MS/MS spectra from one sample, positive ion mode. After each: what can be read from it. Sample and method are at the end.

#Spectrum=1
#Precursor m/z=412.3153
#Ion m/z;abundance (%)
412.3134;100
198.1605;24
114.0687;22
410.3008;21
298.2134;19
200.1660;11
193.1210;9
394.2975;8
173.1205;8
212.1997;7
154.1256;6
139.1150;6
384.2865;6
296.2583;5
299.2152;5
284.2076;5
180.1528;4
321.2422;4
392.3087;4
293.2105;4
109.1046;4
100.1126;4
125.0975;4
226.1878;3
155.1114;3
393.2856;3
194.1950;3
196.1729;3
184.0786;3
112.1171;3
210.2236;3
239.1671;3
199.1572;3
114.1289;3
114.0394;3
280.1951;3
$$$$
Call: Losses from the precursor: HF to 392.3087, C2H4 to 384.2865. Fragments with one fitting formula: 114.1289 C7H16N+, 100.1126 C6H14N+. Ranked ion formulas (unconfirmed): C22H42N3O4+, score 0.27. Elutes at 4.9 min.

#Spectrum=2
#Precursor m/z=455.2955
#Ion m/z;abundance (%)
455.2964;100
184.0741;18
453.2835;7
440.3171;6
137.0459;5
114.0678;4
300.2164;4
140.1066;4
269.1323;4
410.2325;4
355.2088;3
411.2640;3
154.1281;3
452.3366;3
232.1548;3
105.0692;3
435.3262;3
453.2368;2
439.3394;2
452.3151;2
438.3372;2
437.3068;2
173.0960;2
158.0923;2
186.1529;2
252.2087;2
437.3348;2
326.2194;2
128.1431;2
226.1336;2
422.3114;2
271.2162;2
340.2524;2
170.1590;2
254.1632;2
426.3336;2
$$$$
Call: Fragments with one fitting formula: 128.1431 C8H18N+. Elutes at 5.0 min.

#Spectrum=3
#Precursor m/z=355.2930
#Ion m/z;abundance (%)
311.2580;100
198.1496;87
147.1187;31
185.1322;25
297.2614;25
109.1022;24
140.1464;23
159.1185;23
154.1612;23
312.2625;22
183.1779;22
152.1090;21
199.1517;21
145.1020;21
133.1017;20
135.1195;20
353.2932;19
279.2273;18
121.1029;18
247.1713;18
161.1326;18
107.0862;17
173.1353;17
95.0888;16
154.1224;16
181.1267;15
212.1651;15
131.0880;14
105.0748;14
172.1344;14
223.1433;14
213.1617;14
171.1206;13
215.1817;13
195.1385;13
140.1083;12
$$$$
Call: Fragments with one fitting formula: 140.1083 C8H14NO+, 133.1017 C10H13+, 109.1022 C8H13+, 107.0862 C8H11+. Elutes at 5.0 min.

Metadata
Source given for the study: animalia
MS platform: maXis
Preparation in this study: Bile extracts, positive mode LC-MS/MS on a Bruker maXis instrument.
Material: bile
Method: positive mode LC-MS/MS, maXis
Project: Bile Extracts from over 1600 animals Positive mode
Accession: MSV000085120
